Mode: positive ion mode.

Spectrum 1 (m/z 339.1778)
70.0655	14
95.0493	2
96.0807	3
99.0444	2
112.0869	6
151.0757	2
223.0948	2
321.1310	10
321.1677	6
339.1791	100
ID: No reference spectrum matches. Formula: undetermined. Mass differences fit H2O to 321.1677. Low-mass fragments fit 112.0869 C5H10N3+, 99.0444 C5H7O2+, 96.0807 C6H10N+, 95.0493 C6H7O+, 70.0655 C4H8N+. Commonly read as 70.0655 (proline immonium), though other structures fit. RT = 2.5 min

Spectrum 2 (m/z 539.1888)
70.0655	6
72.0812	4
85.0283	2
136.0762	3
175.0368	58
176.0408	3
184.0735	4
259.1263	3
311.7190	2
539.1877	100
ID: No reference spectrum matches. Formula: undetermined. Low-mass fragments fit 136.0762 C8H10NO+, 72.0812 C4H10N+, 70.0655 C4H8N+. RT = 2.6 min

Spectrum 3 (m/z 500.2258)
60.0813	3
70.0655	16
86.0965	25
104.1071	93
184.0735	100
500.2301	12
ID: Ion formula probably C20H39NO11P+. Class: Glycerophospholipids. RT = 2.6 min.
Peak assignments: m/z 500.2301 precursor; m/z 184.0735 C5H15NO4P+; m/z 104.1071 C5H14NO+; m/z 86.0965 C5H12N+; m/z 70.0655 C4H8N+

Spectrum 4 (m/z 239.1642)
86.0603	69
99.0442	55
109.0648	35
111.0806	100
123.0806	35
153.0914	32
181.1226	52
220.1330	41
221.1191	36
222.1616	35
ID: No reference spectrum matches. Formula: undetermined. Low-mass fragments fit 153.0914 C9H13O2+, 123.0806 C8H11O+, 111.0806 C7H11O+, 109.0648 C7H9O+, 99.0442 C5H7O2+. RT = 2.7 min

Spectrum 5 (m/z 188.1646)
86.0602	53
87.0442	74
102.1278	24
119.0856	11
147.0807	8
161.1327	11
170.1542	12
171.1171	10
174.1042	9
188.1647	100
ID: C10H22NO2+; most likely C10H21NO2 as [M+H]+. No structure assigned. A better scan would help confirm this. RT = 2.4 min.
Peak assignments: m/z 188.1647 precursor; m/z 170.1542 C10H20NO+ loss of H2O; m/z 102.1278 C6H16N+ loss of C4H6O2; m/z 87.0442 C4H7O2+; m/z 86.0602 C4H8NO+

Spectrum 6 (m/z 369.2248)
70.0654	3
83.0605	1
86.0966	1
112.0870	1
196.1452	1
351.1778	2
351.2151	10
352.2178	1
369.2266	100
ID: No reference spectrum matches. Ranked ion formulas (unconfirmed): C16H29N6O4+ 0.84. If right, neutral C16H28N6O4, [M+H]+. Assuming C16H29N6O4+: peaks explained: 351.2151 C16H27N6O3+, 196.1452 C10H18N3O+, 112.0870 C5H10N3+, 86.0966 C5H12N+, 83.0605 C4H7N2+, 70.0654 C4H8N+. Mass differences fit H2O to 351.2151. RT = 2.6 min

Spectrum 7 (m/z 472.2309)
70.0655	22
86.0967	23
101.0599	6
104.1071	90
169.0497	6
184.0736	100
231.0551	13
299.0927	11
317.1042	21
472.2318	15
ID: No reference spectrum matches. Formula: undetermined. Low-mass fragments fit 169.0497 C8H9O4+, 104.1071 C5H14NO+, 101.0599 C5H9O2+, 86.0967 C5H12N+, 70.0655 C4H8N+. Commonly read as 104.1071 (choline), 70.0655 (proline immonium), though other structures fit. RT = 2.7 min

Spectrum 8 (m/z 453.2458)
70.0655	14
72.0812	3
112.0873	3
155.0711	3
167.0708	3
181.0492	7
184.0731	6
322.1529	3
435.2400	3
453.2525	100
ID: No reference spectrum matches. Ranked ion formulas (unconfirmed): C20H33N6O6+ 0.14. Low-mass fragments fit 167.0708 C9H11O3+, 155.0711 C8H11O3+, 112.0873 C5H10N3+, 72.0812 C4H10N+, 70.0655 C4H8N+. Commonly read as 70.0655 (proline immonium), though other structures fit. RT = 2.8 min

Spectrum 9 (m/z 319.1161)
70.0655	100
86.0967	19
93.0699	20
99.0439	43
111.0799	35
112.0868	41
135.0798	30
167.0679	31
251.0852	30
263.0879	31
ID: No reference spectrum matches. Formula: undetermined. Low-mass fragments fit 112.0868 C5H10N3+, 99.0439 C5H7O2+, 93.0699 C7H9+, 86.0967 C5H12N+, 70.0655 C4H8N+. Commonly read as 86.0967 (leucine or isoleucine immonium), 70.0655 (proline immonium), though other structures fit. RT = 2.6 min

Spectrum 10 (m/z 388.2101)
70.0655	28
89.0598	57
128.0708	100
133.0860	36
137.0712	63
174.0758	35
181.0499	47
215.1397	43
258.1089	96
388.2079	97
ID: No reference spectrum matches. Formula: undetermined. Low-mass fragments fit 137.0712 C7H9N2O+, 133.0860 C6H13O3+, 128.0708 C6H10NO2+, 89.0598 C4H9O2+, 70.0655 C4H8N+. Commonly read as 133.0860 (polyethylene glycol unit), 89.0598 (polyethylene glycol unit), 70.0655 (proline immonium), though other structures fit. RT = 2.4 min

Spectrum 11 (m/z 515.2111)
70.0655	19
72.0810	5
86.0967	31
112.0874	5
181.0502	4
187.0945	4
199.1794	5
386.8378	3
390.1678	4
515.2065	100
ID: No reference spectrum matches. Formula: undetermined. Low-mass fragments fit 112.0874 C5H10N3+, 86.0967 C5H12N+, 72.0810 C4H10N+, 70.0655 C4H8N+. Commonly read as 86.0967 (leucine or isoleucine immonium), 70.0655 (proline immonium), though other structures fit. RT = 2.8 min

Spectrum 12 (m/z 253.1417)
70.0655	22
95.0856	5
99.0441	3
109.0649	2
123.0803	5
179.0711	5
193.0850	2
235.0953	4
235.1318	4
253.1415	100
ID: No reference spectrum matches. Formula: undetermined. Mass differences fit H2O to 235.1318. Low-mass fragments fit 123.0803 C8H11O+, 109.0649 C7H9O+, 99.0441 C5H7O2+, 95.0856 C7H11+, 70.0655 C4H8N+. Commonly read as 70.0655 (proline immonium), though other structures fit. RT = 2.5 min

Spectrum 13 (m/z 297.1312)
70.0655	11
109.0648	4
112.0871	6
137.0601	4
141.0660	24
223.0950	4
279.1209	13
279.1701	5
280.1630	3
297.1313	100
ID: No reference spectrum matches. Formula: undetermined. Mass differences fit H2O to 279.1209. Low-mass fragments fit 141.0660 C6H9N2O2+, 112.0871 C5H10N3+, 109.0648 C7H9O+, 70.0655 C4H8N+. Commonly read as 70.0655 (proline immonium), though other structures fit. RT = 2.3 min

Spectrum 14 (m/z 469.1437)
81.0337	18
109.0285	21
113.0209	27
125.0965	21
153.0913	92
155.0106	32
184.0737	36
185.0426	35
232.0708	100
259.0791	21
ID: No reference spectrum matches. Formula: undetermined. Low-mass fragments fit 125.0965 C8H13O+, 109.0285 C6H5O2+, 81.0337 C5H5O+. RT = 2.4 min

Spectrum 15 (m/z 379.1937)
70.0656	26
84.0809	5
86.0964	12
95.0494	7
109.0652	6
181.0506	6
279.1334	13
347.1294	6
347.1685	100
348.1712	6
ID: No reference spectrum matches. Formula: undetermined. Mass differences fit CH4O to 347.1685. Low-mass fragments fit 109.0652 C7H9O+, 95.0494 C6H7O+, 86.0964 C5H12N+, 84.0809 C5H10N+, 70.0656 C4H8N+. Commonly read as 70.0656 (proline immonium), though other structures fit. RT = 2.4 min

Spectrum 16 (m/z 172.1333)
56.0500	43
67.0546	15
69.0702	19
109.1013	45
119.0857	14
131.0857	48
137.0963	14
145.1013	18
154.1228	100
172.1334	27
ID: C9H18NO2+; most likely C9H17NO2 as [M+H]+. No structure assigned. RT = 2.8 min.
Peak assignments: m/z 172.1334 precursor; m/z 154.1228 C9H16NO+ loss of H2O; m/z 137.0963 C9H13O+ loss of H2O + NH3; m/z 119.0857 C9H11+ loss of 2 H2O + NH3; m/z 109.1013 C8H13+ loss of CH5NO2; m/z 69.0702 C5H9+; m/z 67.0546 C5H7+; m/z 56.0500 C3H6N+

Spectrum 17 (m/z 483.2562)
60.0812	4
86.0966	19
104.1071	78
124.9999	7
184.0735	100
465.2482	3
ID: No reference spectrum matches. Formula: undetermined. Low-mass fragments fit 104.1071 C5H14NO+, 86.0966 C5H12N+. Commonly read as 104.1071 (choline), though other structures fit. RT = 2.9 min

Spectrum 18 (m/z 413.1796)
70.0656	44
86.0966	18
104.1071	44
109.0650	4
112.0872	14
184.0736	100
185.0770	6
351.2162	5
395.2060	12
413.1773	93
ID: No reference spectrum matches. Formula: undetermined. Low-mass fragments fit 112.0872 C5H10N3+, 104.1071 C5H14NO+, 86.0966 C5H12N+, 70.0656 C4H8N+. Commonly read as 104.1071 (choline), 70.0656 (proline immonium), though other structures fit. RT = 2.5 min

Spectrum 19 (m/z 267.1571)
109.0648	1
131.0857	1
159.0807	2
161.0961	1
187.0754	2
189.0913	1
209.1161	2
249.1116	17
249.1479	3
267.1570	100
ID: The ion is C13H24NaO4+. This ion alone may not settle the call. RT = 2.8 min

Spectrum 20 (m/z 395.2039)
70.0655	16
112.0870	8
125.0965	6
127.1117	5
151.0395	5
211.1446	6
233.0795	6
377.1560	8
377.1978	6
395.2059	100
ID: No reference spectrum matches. Formula: undetermined. Low-mass fragments fit 127.1117 C8H15O+, 125.0965 C8H13O+, 112.0870 C5H10N3+, 70.0655 C4H8N+. Commonly read as 70.0655 (proline immonium), though other structures fit. RT = 2.8 min

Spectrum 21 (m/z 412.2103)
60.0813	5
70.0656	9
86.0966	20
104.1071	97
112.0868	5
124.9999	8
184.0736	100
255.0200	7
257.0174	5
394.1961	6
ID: A weak lead: LPC 9:1;O, C17H34NO8P, [M+H]+. RT = 2.7 min.
Peak assignments: m/z 184.0736 C5H15NO4P+; m/z 124.9999 C2H6O4P+; m/z 104.1071 C5H14NO+; m/z 86.0966 C5H12N+; m/z 70.0656 C4H8N+; m/z 60.0813 C3H10N+

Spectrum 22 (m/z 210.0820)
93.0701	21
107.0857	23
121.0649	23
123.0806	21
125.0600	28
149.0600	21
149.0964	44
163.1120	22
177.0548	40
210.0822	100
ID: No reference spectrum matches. Formula: undetermined. Low-mass fragments fit 163.1120 C11H15O+, 149.0964 C10H13O+. RT = 2.4 min

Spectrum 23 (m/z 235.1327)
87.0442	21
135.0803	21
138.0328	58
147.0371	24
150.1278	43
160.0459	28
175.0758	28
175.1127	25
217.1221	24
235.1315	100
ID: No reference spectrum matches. Formula: undetermined. Mass differences fit H2O to 217.1221, C2H4O2 to 175.1127. Low-mass fragments fit 135.0803 C9H11O+, 87.0442 C4H7O2+. RT = 2.6 min

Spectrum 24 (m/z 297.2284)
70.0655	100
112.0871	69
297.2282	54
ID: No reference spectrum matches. Ranked ion formulas (unconfirmed): C15H29N4O2+ 0.34. Low-mass fragments fit 112.0871 C5H10N3+, 70.0655 C4H8N+. Commonly read as 70.0655 (proline immonium), though other structures fit. RT = 2.8 min

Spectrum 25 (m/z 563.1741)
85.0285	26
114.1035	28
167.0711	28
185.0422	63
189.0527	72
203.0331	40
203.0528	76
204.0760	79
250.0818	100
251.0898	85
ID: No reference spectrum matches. Formula: undetermined. Low-mass fragments fit 167.0711 C9H11O3+, 85.0285 C4H5O2+. RT = 2.8 min

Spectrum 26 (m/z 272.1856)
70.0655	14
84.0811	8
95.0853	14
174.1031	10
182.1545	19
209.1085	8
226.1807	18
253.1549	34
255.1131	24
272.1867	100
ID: Ion formula probably C14H26NO4+. RT = 2.4 min.
Peak assignments: m/z 272.1867 precursor; m/z 226.1807 C13H24NO2+ loss of CH2O2; m/z 182.1545 C11H20NO+ loss of C3H6O3; m/z 95.0853 C7H11+; m/z 84.0811 C5H10N+; m/z 70.0655 C4H8N+

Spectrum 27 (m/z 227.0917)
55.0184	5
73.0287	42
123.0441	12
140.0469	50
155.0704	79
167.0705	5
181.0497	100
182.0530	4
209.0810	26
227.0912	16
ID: Likely COc1cc(C(=O)CCO)cc(OC)c1O (C11H14O5, [M+H]+). Class: Organooxygen compounds. RT = 2.3 min.
Structure candidates for C11H14O5 [M+H]+, most likely first: COc1cc(C(=O)CCO)cc(OC)c1O 0.73; other 0.27
Peak assignments: m/z 227.0912 precursor; m/z 209.0810 C11H13O4+ loss of H2O; m/z 181.0497 C9H9O4+ loss of C2H6O; m/z 167.0705 C9H11O3+ loss of C2H4O2; m/z 155.0704 C8H11O3+ (piece *c1cc(OC)c(O)c(OC)c1); m/z 140.0469 C7H8O3+•; m/z 123.0441 C7H7O2+; m/z 73.0287 C3H5O2+; m/z 55.0184 C3H3O+

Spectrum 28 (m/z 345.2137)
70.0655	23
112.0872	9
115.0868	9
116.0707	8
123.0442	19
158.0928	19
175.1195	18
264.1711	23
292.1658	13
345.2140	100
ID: Ion formula probably C15H29N4O5+. A better scan would help confirm this. RT = 2.4 min.
Structure candidates for C15H28N4O5 [M+H]+, most likely first: N=C(N)NCCCC(NC(=O)CCCCCCCC(=O)O)C(=O)O (in silico) 0.11; other 0.89
Peak assignments: m/z 345.2140 precursor; m/z 292.1658 C15H22N3O3+ loss of 2 H2O + NH3; m/z 264.1711 C14H22N3O2+ loss of CH7NO3; m/z 175.1195 C6H15N4O2+; m/z 158.0928 C6H12N3O2+; m/z 123.0442 C7H7O2+; m/z 116.0707 C5H10NO2+; m/z 115.0868 C5H11N2O+; m/z 112.0872 C5H10N3+; m/z 70.0655 C4H8N+

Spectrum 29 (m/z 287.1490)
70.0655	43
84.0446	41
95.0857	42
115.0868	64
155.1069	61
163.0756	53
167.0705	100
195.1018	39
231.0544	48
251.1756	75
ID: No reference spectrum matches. Formula: undetermined. Mass differences fit C5H8O4 to 155.1069. Low-mass fragments fit 155.1069 C9H15O2+, 115.0868 C5H11N2O+, 95.0857 C7H11+, 84.0446 C4H6NO+, 70.0655 C4H8N+. Commonly read as 84.0446 (glutamate or glutamine fragment), 70.0655 (proline immonium), though other structures fit. RT = 2.7 min

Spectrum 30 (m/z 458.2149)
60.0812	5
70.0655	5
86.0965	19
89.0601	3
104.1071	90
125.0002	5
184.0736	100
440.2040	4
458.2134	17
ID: A weak lead: LPC 10:1;O3, C18H36NO10P, [M+H]+. RT = 2.5 min.
Peak assignments: m/z 458.2134 precursor; m/z 184.0736 C5H15NO4P+; m/z 125.0002 C2H6O4P+; m/z 104.1071 C5H14NO+; m/z 86.0965 C5H12N+; m/z 70.0655 C4H8N+; m/z 60.0812 C3H10N+

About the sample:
Sample origin: Homo sapiens
MS platform: Q Exactive
Sample: material: feces; method: C18 RP-UHPLC Q Exactive positive; extract: 100% water; swab type: S3
Dataset: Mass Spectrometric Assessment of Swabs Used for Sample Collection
Tags: Swab, metabolomics, GNPS, feces
Accession: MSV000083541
